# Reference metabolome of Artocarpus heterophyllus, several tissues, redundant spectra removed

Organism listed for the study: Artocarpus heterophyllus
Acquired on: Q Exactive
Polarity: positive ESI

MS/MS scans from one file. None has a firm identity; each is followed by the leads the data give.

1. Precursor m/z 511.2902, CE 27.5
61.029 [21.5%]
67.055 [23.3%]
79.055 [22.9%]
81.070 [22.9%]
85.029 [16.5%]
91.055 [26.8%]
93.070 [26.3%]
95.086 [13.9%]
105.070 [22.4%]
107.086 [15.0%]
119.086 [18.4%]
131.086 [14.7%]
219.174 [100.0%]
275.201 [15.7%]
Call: Best ion formula, uncertain: C27H43O9+.
Fragment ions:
275.201: C18H27O2+
219.174: C15H23O+
131.086: C10H11+
119.086: C9H11+
107.086: C8H11+
105.070: C8H9+
95.086: C7H11+
93.070: C7H9+
91.055: C7H7+
85.029: C4H5O2+
81.070: C6H9+
79.055: C6H7+
67.055: C5H7+
61.029: C2H5O2+

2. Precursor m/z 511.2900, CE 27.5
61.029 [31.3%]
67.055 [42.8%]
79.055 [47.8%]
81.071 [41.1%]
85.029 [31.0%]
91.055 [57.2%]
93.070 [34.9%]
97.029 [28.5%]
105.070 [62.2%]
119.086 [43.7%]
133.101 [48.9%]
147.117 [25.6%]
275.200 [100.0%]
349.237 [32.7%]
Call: Best ion formula, uncertain: C27H43O9+.
Fragment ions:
349.237: C21H33O4+ (C6H10O5 lost)
275.200: C18H27O2+
147.117: C11H15+
133.101: C10H13+
119.086: C9H11+
105.070: C8H9+
97.029: C5H5O2+
93.070: C7H9+
91.055: C7H7+
85.029: C4H5O2+
81.071: C6H9+
79.055: C6H7+
67.055: C5H7+
61.029: C2H5O2+

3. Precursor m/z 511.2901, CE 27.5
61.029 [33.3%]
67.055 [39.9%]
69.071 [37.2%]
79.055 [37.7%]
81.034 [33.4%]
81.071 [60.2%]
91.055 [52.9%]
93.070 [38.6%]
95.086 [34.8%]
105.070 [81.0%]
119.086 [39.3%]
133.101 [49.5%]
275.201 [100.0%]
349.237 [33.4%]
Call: Best ion formula, uncertain: C27H43O9+.
Fragment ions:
349.237: C21H33O4+ (C6H10O5 lost)
275.201: C18H27O2+
133.101: C10H13+
119.086: C9H11+
105.070: C8H9+
95.086: C7H11+
93.070: C7H9+
91.055: C7H7+
81.071: C6H9+
81.034: C5H5O+
79.055: C6H7+
69.071: C5H9+
67.055: C5H7+
61.029: C2H5O2+

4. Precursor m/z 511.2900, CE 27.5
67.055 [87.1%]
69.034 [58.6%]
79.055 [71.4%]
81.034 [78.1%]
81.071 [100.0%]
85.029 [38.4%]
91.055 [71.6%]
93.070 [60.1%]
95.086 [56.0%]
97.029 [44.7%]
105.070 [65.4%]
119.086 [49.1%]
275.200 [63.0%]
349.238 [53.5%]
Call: Best ion formula, uncertain: C27H43O9+.
Fragment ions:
349.238: C21H33O4+ (C6H10O5 lost)
275.200: C18H27O2+
119.086: C9H11+
105.070: C8H9+
97.029: C5H5O2+
95.086: C7H11+
93.070: C7H9+
91.055: C7H7+
85.029: C4H5O2+
81.071: C6H9+
81.034: C5H5O+
79.055: C6H7+
69.034: C4H5O+
67.055: C5H7+

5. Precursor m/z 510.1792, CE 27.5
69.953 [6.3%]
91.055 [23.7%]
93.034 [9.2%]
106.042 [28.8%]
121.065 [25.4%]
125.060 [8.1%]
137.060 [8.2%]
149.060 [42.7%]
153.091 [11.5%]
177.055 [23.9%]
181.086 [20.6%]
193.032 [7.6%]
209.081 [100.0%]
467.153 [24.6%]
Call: By mass alone: 125.060 C7H9O2+, 121.065 C8H9O+, 93.034 C6H5O+, 91.055 C7H7+. Possible markers: 91.055 (benzyl or tropylium). Formula candidates: C18H33NNaO14+ (87% of fragment height); C24H32NO9S+ (87% of fragment height). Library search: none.

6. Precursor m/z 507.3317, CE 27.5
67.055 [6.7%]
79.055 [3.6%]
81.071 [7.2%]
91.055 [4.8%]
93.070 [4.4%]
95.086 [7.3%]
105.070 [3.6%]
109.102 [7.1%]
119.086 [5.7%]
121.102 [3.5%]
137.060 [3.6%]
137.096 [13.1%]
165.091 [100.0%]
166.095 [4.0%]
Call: Best ion formula, uncertain: C29H47O7+. Class: Prenol lipids.
Fragment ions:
165.091: C10H13O2+
137.096: C9H13O+
119.086: C9H11+
109.102: C8H13+
95.086: C7H11+
93.070: C7H9+
91.055: C7H7+
81.071: C6H9+
67.055: C5H7+

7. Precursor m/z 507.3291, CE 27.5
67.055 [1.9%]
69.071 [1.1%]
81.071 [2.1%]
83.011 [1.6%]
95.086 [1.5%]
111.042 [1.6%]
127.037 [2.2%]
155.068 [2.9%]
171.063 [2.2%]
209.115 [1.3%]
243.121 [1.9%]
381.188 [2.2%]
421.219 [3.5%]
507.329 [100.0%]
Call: C27H48NaO7+; most likely C27H48O7 as [M+Na]+. No structure assigned. Class: Benzene and substituted derivatives.
Fragment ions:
507.329: precursor
243.121: C10H20NaO5+
209.115: C10H18NaO3+
171.063: C6H12NaO4+
155.068: C6H12NaO3+
127.037: C4H8NaO3+
111.042: C4H8NaO2+
95.086: C7H11+
83.011: C2H4NaO2+
81.071: C6H9+
69.071: C5H9+
67.055: C5H7+
Possible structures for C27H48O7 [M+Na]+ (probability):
CCCCCCC(C)(C)c1ccc(OCCOCCOCCOCCOCCOCCO)cc1: 39%
CCC(C)(C)CC(C)(C)c1ccc(OCCOCCOCCOCCOCCOCCO)cc1 (in silico): 3%
none of these: 58%

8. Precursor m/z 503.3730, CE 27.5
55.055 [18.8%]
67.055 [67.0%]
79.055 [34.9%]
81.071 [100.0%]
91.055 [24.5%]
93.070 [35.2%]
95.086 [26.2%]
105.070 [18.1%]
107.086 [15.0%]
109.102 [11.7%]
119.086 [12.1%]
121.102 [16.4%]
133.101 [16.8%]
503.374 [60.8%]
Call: Best ion formula, uncertain: C31H51O5+.
Fragment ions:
503.374: precursor
133.101: C10H13+
121.102: C9H13+
119.086: C9H11+
109.102: C8H13+
107.086: C8H11+
105.070: C8H9+
95.086: C7H11+
93.070: C7H9+
91.055: C7H7+
81.071: C6H9+
79.055: C6H7+
67.055: C5H7+
55.055: C4H7+

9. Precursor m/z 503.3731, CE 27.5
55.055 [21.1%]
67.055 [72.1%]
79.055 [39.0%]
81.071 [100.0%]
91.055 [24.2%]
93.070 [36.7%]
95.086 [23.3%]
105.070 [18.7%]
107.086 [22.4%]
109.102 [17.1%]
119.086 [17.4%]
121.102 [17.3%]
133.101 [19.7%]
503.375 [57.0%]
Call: Best ion formula, uncertain: C31H51O5+.
Fragment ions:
503.375: precursor
133.101: C10H13+
121.102: C9H13+
119.086: C9H11+
109.102: C8H13+
107.086: C8H11+
105.070: C8H9+
95.086: C7H11+
93.070: C7H9+
91.055: C7H7+
81.071: C6H9+
79.055: C6H7+
67.055: C5H7+
55.055: C4H7+

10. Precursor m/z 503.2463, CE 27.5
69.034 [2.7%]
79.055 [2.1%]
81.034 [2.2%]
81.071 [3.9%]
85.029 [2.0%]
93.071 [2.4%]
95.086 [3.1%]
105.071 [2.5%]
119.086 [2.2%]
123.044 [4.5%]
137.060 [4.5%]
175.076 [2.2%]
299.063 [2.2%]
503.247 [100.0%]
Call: By mass alone: 123.044 C7H7O2+, 119.086 C9H11+, 105.071 C8H9+, 95.086 C7H11+, 85.029 C4H5O2+, 79.055 C6H7+. No formula scored well. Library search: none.

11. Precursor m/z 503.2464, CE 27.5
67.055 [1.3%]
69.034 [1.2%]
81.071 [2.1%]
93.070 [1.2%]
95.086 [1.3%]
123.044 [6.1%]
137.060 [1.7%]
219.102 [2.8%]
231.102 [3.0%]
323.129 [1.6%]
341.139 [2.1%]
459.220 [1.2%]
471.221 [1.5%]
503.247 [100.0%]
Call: Neutral losses: CH4O to 471.221. Formula candidates: C28H39O6S+ (81% of fragment height); C22H40NaO11+ (71% of fragment height). Under C28H39O6S+: fragment formulas: 471.221 C27H35O5S+, 459.220 C26H35O5S+, 341.139 C20H21O5+, 323.129 C20H19O4+, 231.102 C14H15O3+, 219.102 C13H15O3+, 137.060 C8H9O2+, 123.044 C7H7O2+, 95.086 C7H11+, 93.070 C7H9+, 81.071 C6H9+, 69.034 C4H5O+, 67.055 C5H7+. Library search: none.

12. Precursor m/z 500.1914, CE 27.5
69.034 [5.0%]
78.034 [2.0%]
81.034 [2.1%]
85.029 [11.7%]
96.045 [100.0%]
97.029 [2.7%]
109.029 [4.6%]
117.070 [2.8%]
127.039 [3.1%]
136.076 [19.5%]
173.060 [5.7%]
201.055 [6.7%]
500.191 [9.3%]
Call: Formula candidates: C26H30NO9+ (84% of fragment height). Under C26H30NO9+: assigned ions: 201.055 C12H9O3+, 173.060 C11H9O2+, 136.076 C8H10NO+, 109.029 C6H5O2+, 96.045 C5H6NO+, 85.029 C4H5O2+, 69.034 C4H5O+. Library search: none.

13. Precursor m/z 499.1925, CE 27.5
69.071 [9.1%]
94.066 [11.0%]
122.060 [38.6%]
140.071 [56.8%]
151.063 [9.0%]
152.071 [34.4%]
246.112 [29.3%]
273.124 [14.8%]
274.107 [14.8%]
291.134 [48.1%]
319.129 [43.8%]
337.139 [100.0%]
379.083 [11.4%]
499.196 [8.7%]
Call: Reads as metal adduct ion.

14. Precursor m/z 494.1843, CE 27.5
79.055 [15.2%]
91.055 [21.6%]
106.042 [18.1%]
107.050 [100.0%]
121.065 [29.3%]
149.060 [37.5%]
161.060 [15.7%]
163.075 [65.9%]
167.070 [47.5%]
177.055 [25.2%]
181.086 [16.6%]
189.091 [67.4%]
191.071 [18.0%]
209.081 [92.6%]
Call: Formula candidates: C24H32NO8S+ (90% of fragment height). Under C24H32NO8S+: peaks explained: 209.081 C11H13O4+, 191.071 C11H11O3+, 189.091 C12H13O2+, 181.086 C10H13O3+, 177.055 C10H9O3+, 167.070 C9H11O3+, 163.075 C10H11O2+, 161.060 C10H9O2+, 149.060 C9H9O2+, 121.065 C8H9O+, 107.050 C7H7O+, 91.055 C7H7+, 79.055 C6H7+. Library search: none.

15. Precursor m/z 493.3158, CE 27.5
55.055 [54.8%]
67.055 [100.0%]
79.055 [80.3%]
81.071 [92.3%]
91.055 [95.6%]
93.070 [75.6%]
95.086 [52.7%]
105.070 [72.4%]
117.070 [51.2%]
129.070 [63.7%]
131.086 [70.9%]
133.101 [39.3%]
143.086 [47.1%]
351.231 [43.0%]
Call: Best ion formula, uncertain: C28H45O7+.
Fragment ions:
143.086: C11H11+
133.101: C10H13+
131.086: C10H11+
129.070: C10H9+
117.070: C9H9+
105.070: C8H9+
95.086: C7H11+
93.070: C7H9+
91.055: C7H7+
81.071: C6H9+
79.055: C6H7+
67.055: C5H7+
55.055: C4H7+

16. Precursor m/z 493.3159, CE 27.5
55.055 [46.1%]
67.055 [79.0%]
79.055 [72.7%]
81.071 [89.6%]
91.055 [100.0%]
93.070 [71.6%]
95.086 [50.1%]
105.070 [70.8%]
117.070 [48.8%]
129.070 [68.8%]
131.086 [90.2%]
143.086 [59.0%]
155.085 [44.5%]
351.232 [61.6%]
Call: By mass alone: 155.085 C12H11+, 143.086 C11H11+, 131.086 C10H11+, 129.070 C10H9+, 117.070 C9H9+, 105.070 C8H9+, 95.086 C7H11+, 93.070 C7H9+, 91.055 C7H7+. Possible markers: 91.055 (benzyl or tropylium). No formula scored well. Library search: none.

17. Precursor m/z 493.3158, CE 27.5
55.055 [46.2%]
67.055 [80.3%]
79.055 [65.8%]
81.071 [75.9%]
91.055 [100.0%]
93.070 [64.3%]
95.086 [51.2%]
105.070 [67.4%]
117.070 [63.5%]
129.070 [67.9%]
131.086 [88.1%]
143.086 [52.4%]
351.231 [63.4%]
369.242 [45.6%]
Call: By mass alone: 143.086 C11H11+, 131.086 C10H11+, 129.070 C10H9+, 117.070 C9H9+, 105.070 C8H9+, 95.086 C7H11+, 93.070 C7H9+, 91.055 C7H7+, 81.071 C6H9+, 79.055 C6H7+. Possible markers: 91.055 (benzyl or tropylium). No formula scored well. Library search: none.

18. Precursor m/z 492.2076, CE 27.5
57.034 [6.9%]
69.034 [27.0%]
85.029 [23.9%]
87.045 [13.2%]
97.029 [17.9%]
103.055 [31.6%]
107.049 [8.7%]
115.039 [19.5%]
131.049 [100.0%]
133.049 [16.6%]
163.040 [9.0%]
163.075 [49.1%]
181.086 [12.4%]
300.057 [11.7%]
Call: Tentatively COc1cc(C=CCO)ccc1OC1OC(COC2OCC(O)(CO)C2O)C(O)C(O)C1O or a related isomer (C21H30O12, [M+NH4]+).
Fragment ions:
300.057: C8H14NO11+ (C13H20O lost)
181.086: C10H13O3+
163.075: C10H11O2+
163.040: C9H7O3+
133.049: C5H9O4+
131.049: C9H7O+
115.039: C5H7O3+
107.049: C7H7O+
103.055: C8H7+
97.029: C5H5O2+
87.045: C4H7O2+
85.029: C4H5O2+
69.034: C4H5O+
57.034: C3H5O+
Possible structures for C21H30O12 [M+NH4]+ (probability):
COc1cc(C=CCO)ccc1OC1OC(CO)C(O)C(OC2OCC(O)(CO)C2O)C1O: 6%
COc1cc(C=CCOC2OC(COC3OCC(O)(CO)C3O)C(O)C(O)C2O)ccc1O: 4%
COc1cc(C=CCO)ccc1OC1OC(COC2OCC(O)(CO)C2O)C(O)C(O)C1O: 4%
none of these: 86%

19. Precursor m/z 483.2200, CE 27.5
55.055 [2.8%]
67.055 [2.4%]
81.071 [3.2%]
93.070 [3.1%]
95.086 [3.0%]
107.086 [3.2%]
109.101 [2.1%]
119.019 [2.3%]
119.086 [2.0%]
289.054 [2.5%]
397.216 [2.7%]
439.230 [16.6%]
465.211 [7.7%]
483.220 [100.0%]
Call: Neutral losses: H2O to 465.211, CO2 to 439.230. Formula candidates: C22H36NaO10+ (68% of fragment height); C28H35O5S+ (73% of fragment height). Top candidate: [M+Na]+ of C22H36O10. Under C22H36NaO10+: assigned ions: 465.211 C22H34NaO9+, 439.230 C21H36NaO8+, 289.054 C9H14NaO9+, 119.086 C9H11+, 109.101 C8H13+, 107.086 C8H11+, 95.086 C7H11+, 93.070 C7H9+, 81.071 C6H9+, 67.055 C5H7+, 55.055 C4H7+. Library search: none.

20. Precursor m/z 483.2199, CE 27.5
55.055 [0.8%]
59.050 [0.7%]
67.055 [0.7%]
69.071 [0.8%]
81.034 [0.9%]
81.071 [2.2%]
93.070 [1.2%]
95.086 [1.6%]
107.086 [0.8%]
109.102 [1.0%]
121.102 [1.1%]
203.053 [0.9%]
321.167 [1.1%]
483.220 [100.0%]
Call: Neutral losses: C6H10O5 to 321.167. By mass alone: 121.102 C9H13+, 109.102 C8H13+, 107.086 C8H11+, 95.086 C7H11+, 93.070 C7H9+, 81.034 C5H5O+. No formula scored well. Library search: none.

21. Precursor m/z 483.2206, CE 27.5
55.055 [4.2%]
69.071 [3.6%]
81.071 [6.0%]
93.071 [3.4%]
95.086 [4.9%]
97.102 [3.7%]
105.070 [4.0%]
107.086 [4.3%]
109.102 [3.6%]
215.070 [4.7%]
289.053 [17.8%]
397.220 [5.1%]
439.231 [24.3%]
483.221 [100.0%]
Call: Neutral losses: CO2 to 439.231. By mass alone: 107.086 C8H11+, 105.070 C8H9+, 97.102 C7H13+. No formula scored well. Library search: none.

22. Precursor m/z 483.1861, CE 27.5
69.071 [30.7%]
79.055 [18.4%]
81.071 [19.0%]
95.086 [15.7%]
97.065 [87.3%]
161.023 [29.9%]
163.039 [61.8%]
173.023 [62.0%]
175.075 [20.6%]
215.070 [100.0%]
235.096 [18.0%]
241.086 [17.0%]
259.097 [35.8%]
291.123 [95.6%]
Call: C23H31O11+; most likely C23H30O11 as [M+H]+. No structure assigned.
Fragment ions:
291.123: C16H19O5+ (C7H12O6 lost)
259.097: C15H15O4+
241.086: C15H13O3+
235.096: C13H15O4+
215.070: C13H11O3+
175.075: C11H11O2+
163.039: C9H7O3+
161.023: C9H5O3+
97.065: C6H9O+
95.086: C7H11+
81.071: C6H9+
79.055: C6H7+
69.071: C5H9+

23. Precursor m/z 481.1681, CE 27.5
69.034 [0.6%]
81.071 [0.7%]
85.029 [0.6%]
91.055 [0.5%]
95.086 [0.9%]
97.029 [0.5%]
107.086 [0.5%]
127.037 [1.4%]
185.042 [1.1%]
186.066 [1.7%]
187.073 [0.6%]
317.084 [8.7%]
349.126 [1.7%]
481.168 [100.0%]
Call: Neutral losses: C5H8O4 to 349.126. Formula candidates: C21H30NaO11+ (91% of fragment height). Top candidate: [M+Na]+ of C21H30O11. Under C21H30NaO11+: fragments: 349.126 C16H22NaO7+, 317.084 C11H18NaO9+, 187.073 C10H12NaO2+, 185.042 C6H10NaO5+, 127.037 C4H8NaO3+, 107.086 C8H11+, 97.029 C5H5O2+, 95.086 C7H11+, 91.055 C7H7+, 85.029 C4H5O2+, 81.071 C6H9+, 69.034 C4H5O+. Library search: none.

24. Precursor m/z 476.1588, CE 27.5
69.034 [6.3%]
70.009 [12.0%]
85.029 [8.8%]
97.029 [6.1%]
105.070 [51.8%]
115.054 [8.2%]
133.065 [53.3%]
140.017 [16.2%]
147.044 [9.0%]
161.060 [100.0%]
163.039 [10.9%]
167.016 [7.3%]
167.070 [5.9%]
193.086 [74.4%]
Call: Best ion formula, uncertain: C20H30NO10S+.
Fragment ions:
193.086: C11H13O3+
167.070: C9H11O3+
167.016: C8H7O2S+
163.039: C9H7O3+
161.060: C10H9O2+
147.044: C9H7O2+
140.017: C6H6NOS+
133.065: C9H9O+
115.054: C9H7+
105.070: C8H9+
97.029: C5H5O2+
85.029: C4H5O2+
69.034: C4H5O+

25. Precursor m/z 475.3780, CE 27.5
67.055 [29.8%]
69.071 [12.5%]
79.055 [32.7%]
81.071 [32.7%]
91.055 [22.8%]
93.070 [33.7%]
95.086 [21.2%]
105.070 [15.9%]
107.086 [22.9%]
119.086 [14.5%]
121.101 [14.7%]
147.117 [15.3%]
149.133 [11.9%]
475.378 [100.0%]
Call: Best ion formula, uncertain: C30H51O4+.
Fragment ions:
475.378: precursor
149.133: C11H17+
147.117: C11H15+
121.101: C9H13+
119.086: C9H11+
107.086: C8H11+
105.070: C8H9+
95.086: C7H11+
93.070: C7H9+
91.055: C7H7+
81.071: C6H9+
79.055: C6H7+
69.071: C5H9+
67.055: C5H7+

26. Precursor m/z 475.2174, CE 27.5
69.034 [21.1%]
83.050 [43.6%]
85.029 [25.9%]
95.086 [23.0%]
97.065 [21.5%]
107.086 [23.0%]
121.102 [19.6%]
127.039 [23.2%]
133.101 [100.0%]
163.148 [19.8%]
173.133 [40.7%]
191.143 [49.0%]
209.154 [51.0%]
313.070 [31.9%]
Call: By mass alone: 173.133 C13H17+, 163.148 C12H19+, 133.101 C10H13+, 127.039 C6H7O3+, 121.102 C9H13+, 107.086 C8H11+, 97.065 C6H9O+, 95.086 C7H11+, 83.050 C5H7O+. No formula scored well. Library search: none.

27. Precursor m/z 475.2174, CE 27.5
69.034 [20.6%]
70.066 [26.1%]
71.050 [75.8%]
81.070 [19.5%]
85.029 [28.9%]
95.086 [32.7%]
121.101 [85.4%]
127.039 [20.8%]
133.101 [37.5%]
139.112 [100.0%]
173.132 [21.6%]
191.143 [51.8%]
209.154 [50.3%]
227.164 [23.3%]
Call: By mass alone: 139.112 C9H15O+, 127.039 C6H7O3+, 121.101 C9H13+, 95.086 C7H11+, 85.029 C4H5O2+, 81.070 C6H9+. No formula scored well. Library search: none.

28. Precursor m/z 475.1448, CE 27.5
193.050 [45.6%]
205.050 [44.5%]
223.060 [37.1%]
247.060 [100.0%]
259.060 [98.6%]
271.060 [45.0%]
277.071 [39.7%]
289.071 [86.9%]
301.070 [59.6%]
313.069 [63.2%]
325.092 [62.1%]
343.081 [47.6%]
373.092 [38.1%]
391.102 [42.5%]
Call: Tentatively CC(=O)c1c(O)c(C2OC(CO)C(O)C(O)C2O)c(O)c2c1OC1(C2)OC(CO)C(O)C1O or a related isomer (C20H26O13, [M+H]+).
Fragment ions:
391.102: C19H19O9+ (CH8O4 lost)
373.092: C19H17O8+ (CH10O5 lost)
325.092: C15H17O8+ (C5H10O5 lost)
277.071: C14H13O6+ (C6H14O7 lost)
259.060: C14H11O5+
247.060: C13H11O5+
223.060: C11H11O5+
205.050: C11H9O4+
193.050: C10H9O4+
Possible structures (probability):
CC(=O)c1c(O)c(C2OC(CO)C(O)C(O)C2O)c(O)c2c1OC1(C2)OC(CO)C(O)C1O as [M+H]+: 29%
CC(=O)c1c(O)c(C2OC(CO)C(O)C(O)C2O)c(O)c(C2OC(CO)C(O)C(O)C2O)c1O as [M+H-H2O]+: 17%
none of these: 54%

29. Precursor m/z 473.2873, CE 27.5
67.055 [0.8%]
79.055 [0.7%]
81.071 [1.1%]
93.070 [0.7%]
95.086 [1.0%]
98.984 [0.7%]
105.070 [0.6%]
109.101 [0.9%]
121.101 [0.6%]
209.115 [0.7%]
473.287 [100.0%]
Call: Best ion formula, uncertain: C26H42NaO6+.
Fragment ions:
473.287: precursor
209.115: C10H18NaO3+
121.101: C9H13+
109.101: C8H13+
105.070: C8H9+
95.086: C7H11+
93.070: C7H9+
81.071: C6H9+
79.055: C6H7+
67.055: C5H7+
